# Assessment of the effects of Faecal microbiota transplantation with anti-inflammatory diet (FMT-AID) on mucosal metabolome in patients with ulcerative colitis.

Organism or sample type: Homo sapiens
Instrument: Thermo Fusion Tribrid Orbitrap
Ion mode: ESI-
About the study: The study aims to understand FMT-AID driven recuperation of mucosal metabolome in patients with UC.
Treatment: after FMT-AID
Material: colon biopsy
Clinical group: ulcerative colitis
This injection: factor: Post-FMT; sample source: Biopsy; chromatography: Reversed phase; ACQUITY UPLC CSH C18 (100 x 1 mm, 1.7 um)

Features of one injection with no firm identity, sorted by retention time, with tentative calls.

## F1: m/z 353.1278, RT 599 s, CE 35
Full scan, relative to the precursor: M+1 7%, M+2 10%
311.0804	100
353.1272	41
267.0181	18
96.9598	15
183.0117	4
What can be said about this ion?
Mass differences fit C3H6 to 311.0804. Candidate ion formulas, none certain: C14H25O8S- (score 0.42, explains 69%). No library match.

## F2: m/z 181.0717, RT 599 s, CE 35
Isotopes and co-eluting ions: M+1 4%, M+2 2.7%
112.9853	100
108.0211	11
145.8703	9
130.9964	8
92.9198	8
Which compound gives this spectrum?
Best ion formula, uncertain: C6H13O6-. This scan alone may not settle the call. Much of the strong signal is not assigned to this ion.

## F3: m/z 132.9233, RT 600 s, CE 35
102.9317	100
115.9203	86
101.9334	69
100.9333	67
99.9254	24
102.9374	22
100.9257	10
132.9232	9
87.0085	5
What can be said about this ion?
Likely inorganic or metal-containing ion. (p = 0.80)

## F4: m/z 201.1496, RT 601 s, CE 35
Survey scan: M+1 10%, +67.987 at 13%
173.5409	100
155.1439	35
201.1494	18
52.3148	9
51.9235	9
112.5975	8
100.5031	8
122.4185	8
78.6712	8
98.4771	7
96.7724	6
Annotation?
Best ion formula, uncertain: C11H21O3-. This scan alone may not settle the call. Much of the strong signal is not assigned to this ion.

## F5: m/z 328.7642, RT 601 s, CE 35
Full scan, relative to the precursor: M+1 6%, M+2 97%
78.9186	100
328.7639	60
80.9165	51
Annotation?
Likely inorganic or metal-containing ion. (p = 0.80)

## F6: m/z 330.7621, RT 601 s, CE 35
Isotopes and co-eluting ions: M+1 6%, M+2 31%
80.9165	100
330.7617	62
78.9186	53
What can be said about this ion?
Likely inorganic or metal-containing ion. This scan alone may not settle the call. (p = 0.78)

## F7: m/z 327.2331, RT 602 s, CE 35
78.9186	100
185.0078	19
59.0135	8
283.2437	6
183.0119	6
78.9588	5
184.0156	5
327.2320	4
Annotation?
The ion is C22H31O2-. Much of the strong signal is not assigned to this ion. The spectrum may be mixed.

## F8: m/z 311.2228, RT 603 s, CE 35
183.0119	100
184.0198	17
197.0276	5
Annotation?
The ion is C18H31O4-. The spectrum may be mixed.

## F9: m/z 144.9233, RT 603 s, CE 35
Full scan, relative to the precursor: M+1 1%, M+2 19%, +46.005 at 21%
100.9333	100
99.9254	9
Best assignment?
Likely inorganic or metal-containing ion. (p = 0.80)

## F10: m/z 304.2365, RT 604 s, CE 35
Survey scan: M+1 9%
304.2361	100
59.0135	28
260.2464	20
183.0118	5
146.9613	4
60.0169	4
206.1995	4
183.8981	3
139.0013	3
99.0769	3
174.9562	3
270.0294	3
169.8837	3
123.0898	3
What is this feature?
The ion is C20H31O2-. What was isolated is the M+1 isotope of that ion.

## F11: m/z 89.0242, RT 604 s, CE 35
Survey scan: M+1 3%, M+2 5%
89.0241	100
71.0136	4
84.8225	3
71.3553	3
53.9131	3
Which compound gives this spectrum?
Ion C3H5O3-, likely [M-H]- of C3H6O3; structure open.

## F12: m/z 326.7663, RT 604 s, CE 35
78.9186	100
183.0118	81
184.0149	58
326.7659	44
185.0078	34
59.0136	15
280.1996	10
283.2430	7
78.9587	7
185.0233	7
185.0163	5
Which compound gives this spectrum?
Best ion formula, uncertain: C6H2Br3O-. The spectrum may be mixed.

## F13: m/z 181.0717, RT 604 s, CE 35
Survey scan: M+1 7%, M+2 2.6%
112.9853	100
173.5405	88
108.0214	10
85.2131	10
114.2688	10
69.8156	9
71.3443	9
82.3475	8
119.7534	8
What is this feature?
Best ion formula, uncertain: C6H13O6-. This scan alone may not settle the call. Much of the strong signal is not assigned to this ion.

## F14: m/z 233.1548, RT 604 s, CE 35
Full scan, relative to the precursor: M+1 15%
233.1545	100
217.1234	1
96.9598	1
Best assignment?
Tentatively 3,5-Ditert-butyl-4-hydroxybenzaldehyde, CC(C)(C)c1cc(C=O)cc(C(C)(C)C)c1O (C15H22O2, [M-H]-). (p = 0.65).
Peak formulas, by exact mass: m/z 233.1545 precursor; m/z 217.1234 C14H17O2- loss of CH4
Possible structures for C15H22O2 [M-H]- (probability): 3,5-Ditert-butyl-4-hydroxybenzaldehyde, CC(C)(C)c1cc(C=O)cc(C(C)(C)C)c1O, p=65%; 3,5-Di-tert-butylsalicylaldehyde, CC(C)(C)c1cc(C=O)c(O)c(C(C)(C)C)c1, p=17%; something else, p=18%

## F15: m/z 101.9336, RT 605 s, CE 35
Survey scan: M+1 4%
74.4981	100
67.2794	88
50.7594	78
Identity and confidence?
Likely inorganic or metal-containing ion. This scan alone may not settle the call. (p = 0.78)

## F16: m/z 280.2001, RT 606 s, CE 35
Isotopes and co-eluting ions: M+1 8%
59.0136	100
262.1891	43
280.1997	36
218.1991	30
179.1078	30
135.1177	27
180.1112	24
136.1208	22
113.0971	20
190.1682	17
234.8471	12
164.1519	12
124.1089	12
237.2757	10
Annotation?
The ion is C17H27O3-. What was isolated is the M+1 isotope of that ion.

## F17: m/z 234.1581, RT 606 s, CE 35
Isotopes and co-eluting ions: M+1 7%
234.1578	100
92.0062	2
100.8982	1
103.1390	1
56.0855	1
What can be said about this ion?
The ion is C15H21O2-. What was isolated is the M+1 isotope of that ion.

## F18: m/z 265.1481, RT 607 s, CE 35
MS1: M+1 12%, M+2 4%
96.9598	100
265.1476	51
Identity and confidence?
Ion C12H25O4S-, likely [M-H]- of C12H26O4S; structure open. Likely class: Organic sulfuric acids and derivatives. (p = 0.80).
Peak formulas, by exact mass: m/z 265.1476 precursor; m/z 96.9598 HO4S-
Possible structures for C12H26O4S [M-H]- (probability): Dodecyl sulfate, CCCCCCCCCCCCOS(=O)(=O)O, p=30%; dodecan-5-yl hydrogen sulfate, CCCCCCCC(CCCC)OS(=O)(=O)O, p=6%; dodecan-6-yl hydrogen sulfate, CCCCCCC(CCCCC)OS(=O)(=O)O, p=6%; 7-methylundecyl hydrogen sulfate, CCCCC(C)CCCCCCOS(=O)(=O)O, p=4%; 2-methylundecyl hydrogen sulfate, CCCCCCCCCC(C)COS(=O)(=O)O, p=4%; something else, p=50%

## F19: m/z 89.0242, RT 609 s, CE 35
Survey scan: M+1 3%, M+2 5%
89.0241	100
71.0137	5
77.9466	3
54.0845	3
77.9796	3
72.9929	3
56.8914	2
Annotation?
The ion is C3H5O3-. This scan alone may not settle the call.

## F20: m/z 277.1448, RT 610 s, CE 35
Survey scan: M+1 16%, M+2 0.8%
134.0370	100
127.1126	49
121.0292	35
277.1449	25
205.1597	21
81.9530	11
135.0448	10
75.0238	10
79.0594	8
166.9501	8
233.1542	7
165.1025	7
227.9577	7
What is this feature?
Ion C16H21O4-, likely [M-H]- of C16H22O4; structure open. Likely class: Benzene and substituted derivatives. (p = 0.96).
Peak formulas, by exact mass: m/z 277.1449 precursor; m/z 233.1542 C15H21O2- loss of CO2; m/z 205.1597 C14H21O- loss of C2O3; m/z 135.0448 C8H7O2-; m/z 134.0370 C8H6O2-•; m/z 127.1126 C8H15O-; m/z 121.0292 C7H5O2-
Possible structures for C16H22O4 [M-H]- (probability): MEHP, CCCCC(CC)COC(=O)c1ccccc1C(=O)O, p=30%; Octyl hydrogen phthalate, CCCCCCCCOC(=O)c1ccccc1C(=O)O, p=11%; something else, p=59%

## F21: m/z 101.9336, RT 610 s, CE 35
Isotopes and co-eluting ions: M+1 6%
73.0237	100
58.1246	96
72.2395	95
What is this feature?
Likely inorganic or metal-containing ion. This scan alone may not settle the call. (p = 0.78)

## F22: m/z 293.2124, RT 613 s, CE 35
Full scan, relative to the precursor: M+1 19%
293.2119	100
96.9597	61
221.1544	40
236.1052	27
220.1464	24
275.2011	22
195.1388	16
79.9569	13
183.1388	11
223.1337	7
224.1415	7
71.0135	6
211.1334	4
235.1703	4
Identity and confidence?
Ion C18H29O3-, likely [M-H]- of C18H30O3; structure open. (p = 0.98).
Peak formulas, by exact mass: m/z 293.2119 precursor; m/z 275.2011 C18H27O2- loss of H2O; m/z 235.1703 C15H23O2- loss of C3H6O; m/z 224.1415 C13H20O3-•; m/z 223.1337 C13H19O3- loss of C5H10; m/z 221.1544 C14H21O2- loss of C4H8O; m/z 220.1464 C14H20O2-•; m/z 211.1334 C12H19O3- loss of C6H10; m/z 195.1388 C12H19O2- loss of C6H10O; m/z 183.1388 C11H19O2-; m/z 71.0135 C3H3O2-

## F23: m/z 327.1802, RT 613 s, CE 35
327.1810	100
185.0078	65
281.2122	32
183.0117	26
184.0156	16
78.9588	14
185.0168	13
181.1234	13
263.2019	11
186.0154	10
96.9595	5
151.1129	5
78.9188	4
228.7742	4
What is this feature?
Best ion formula, uncertain: C18H29O3S-. What was isolated is the M+2 isotope of that ion. The spectrum may be mixed.

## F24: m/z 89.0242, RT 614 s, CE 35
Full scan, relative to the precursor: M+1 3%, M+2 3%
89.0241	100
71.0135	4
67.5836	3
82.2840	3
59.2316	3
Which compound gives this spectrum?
The ion is C3H5O3-. This scan alone may not settle the call.

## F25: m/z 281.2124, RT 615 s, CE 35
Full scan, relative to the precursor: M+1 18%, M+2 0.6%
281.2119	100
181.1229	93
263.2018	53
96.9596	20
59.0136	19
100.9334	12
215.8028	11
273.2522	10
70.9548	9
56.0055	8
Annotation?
Likely the lipid FA 17:2;O (C17H30O3, [M-H]-). (p = 0.82).
Peak formulas, by exact mass: m/z 281.2119 precursor; m/z 263.2018 C17H27O2- loss of H2O; m/z 181.1229 C11H17O2-; m/z 59.0136 C2H3O2-

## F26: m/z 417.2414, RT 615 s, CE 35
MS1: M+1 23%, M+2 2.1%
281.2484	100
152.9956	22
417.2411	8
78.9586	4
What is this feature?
Tentatively CPA(18:1(9Z)/0:0), CCCCCCCCC=CCCCCCCCC(=O)OCC1COP(=O)(O)O1 or a related isomer (C21H39O6P, [M-H]-). (p = 0.66).
Peak formulas, by exact mass: m/z 417.2411 precursor; m/z 281.2484 C18H33O2-; m/z 152.9956 C3H6O5P-; m/z 78.9586 O3P-
Possible structures for C21H39O6P [M-H]- (probability): CPA(18:1(9Z)/0:0), CCCCCCCCC=CCCCCCCCC(=O)OCC1COP(=O)(O)O1, p=66%; something else, p=34%

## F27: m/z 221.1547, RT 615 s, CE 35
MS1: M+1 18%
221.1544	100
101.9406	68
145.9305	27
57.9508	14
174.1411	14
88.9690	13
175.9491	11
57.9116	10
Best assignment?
Best ion formula, uncertain: C14H21O2-. Much of the strong signal is not assigned to this ion.

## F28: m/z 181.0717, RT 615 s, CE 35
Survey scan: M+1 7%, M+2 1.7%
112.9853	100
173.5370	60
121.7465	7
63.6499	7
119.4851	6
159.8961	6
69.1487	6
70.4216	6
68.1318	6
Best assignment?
Best ion formula, uncertain: C6H13O6-. This scan alone may not settle the call. Much of the strong signal is not assigned to this ion.

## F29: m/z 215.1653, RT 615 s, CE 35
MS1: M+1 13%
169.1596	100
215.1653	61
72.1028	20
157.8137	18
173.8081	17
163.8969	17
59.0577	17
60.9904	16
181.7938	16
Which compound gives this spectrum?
The ion is C12H23O3-.
